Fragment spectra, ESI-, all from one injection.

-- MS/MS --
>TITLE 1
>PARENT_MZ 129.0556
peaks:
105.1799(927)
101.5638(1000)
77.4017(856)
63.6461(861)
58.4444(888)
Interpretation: Tentative composition C6H9O3-. This scan alone may not settle the call. Some main peaks are unassigned, so the spectrum may be mixed. The spectrum may be mixed. Retention 7.1 min. CE 35.

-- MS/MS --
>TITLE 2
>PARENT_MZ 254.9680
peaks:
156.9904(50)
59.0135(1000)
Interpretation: Reads as salt cluster ion (C6H9O6K2-). Retention 7.1 min. CE 35.

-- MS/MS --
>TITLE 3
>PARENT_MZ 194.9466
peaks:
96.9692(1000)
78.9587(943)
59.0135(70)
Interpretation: Reads as salt cluster ion (C2H5O6PK-). Retention 7.1 min. CE 35.

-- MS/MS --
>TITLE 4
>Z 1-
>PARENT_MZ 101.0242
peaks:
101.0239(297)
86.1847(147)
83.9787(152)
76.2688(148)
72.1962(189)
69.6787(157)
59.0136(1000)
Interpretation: Composition C4H5O3-; not identified further. This scan alone may not settle the call. Retention 7.0 min. CE 35.
Peaks:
59.0136 C2H3O2- (loss of C2H2O)
101.0239 precursor

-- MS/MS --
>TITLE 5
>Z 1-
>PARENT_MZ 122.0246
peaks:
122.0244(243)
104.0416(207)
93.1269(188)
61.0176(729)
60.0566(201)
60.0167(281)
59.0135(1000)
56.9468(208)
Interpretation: Composition C6H4NO2-; not identified further. This scan alone may not settle the call. Retention 7.0 min. CE 35.

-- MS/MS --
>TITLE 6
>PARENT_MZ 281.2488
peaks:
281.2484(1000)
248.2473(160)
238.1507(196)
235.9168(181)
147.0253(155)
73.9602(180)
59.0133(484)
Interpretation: Tentative composition C18H33O2-. This scan alone may not settle the call. Retention 7.0 min. CE 35.

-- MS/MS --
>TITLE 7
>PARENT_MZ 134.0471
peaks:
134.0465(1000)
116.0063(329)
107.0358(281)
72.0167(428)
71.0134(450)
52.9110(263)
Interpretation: Composition C5H4N5-; not identified further. Some main peaks are unassigned, so the spectrum may be mixed. Retention 7.0 min. CE 35.

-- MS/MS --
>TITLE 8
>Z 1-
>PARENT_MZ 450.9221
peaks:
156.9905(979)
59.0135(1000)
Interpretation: Likely inorganic or metal-containing ion. This scan alone may not settle the call. Retention 7.1 min. CE 35.

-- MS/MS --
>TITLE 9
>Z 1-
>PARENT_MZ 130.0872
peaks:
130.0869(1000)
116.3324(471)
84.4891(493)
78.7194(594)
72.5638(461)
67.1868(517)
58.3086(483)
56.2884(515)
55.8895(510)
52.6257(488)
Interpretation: Tentative composition C6H12NO2-. This scan alone may not settle the call. Some main peaks are unassigned, so the spectrum may be mixed. Retention 7.0 min. CE 35.

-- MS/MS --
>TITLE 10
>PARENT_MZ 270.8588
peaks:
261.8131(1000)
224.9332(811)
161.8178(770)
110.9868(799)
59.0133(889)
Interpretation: Likely inorganic or metal-containing ion. Retention 7.1 min. CE 35.

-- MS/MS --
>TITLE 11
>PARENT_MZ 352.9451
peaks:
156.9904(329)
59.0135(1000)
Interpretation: Reads as salt cluster ion (C6H12O10PK2-). Retention 7.1 min. CE 35.

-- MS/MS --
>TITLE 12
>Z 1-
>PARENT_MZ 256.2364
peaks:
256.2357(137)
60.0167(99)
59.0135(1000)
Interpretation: Ion C16H31O2-, likely [M-H]- of C16H32O2; structure open. Class: Fatty Acyls. What was isolated is the M+1 isotope of that ion. Retention 7.0 min. CE 35.

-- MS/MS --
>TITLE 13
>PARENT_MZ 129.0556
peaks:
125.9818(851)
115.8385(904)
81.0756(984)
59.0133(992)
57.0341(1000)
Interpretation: Composition C6H9O3-; not identified further. This scan alone may not settle the call. Some main peaks are unassigned, so the spectrum may be mixed. Retention 7.0 min. CE 35.

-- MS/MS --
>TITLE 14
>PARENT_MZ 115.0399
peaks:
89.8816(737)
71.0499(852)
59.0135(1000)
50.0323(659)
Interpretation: Tentative composition C5H7O3-. The spectrum may be mixed. Retention 7.0 min. CE 35.
Peaks:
59.0135 C2H3O2- (loss of C3H4O)
71.0499 C4H7O- (loss of CO2)
Structure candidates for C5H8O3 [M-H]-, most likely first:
0.25 5-oxopentanoate, O=CCCCC(=O)O
0.75 other

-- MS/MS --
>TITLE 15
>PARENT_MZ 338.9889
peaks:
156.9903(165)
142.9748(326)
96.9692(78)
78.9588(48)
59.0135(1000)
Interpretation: Ion C6H13O12P2-, likely [M-H]- of C6H14O12P2; structure open. Class: Organooxygen compounds. This scan alone may not settle the call. The spectrum may be mixed. Retention 7.1 min. CE 35.
Peaks:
59.0135 C2H3O2-
78.9588 O3P-
96.9692 H2O4P-
142.9748 CH4O6P- (loss of C5H9O6P)
156.9903 C2H6O6P- (loss of C4H7O6P)
Structure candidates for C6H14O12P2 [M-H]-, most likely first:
0.21 1,6-di-O-phosphono-fructose, O=C(COP(=O)(O)O)C(O)C(O)C(O)COP(=O)(O)O
0.10 Fosfructose, O=P(O)(O)OCC1OC(O)(COP(=O)(O)O)C(O)C1O
0.08 Glucose-1,6-diphosphate, O=P(O)(O)OCC1OC(OP(=O)(O)O)C(O)C(O)C1O
0.05 Fructose 2,6-bisphosphate, O=P(O)(O)OCC1OC(CO)(OP(=O)(O)O)C(O)C1O
0.56 other

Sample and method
Species: Vibrio cholerae
Acquired on: Thermo Fusion Orbitrap
Material: bacterial cells
Method: hilic neg
Strain: N16961 background
This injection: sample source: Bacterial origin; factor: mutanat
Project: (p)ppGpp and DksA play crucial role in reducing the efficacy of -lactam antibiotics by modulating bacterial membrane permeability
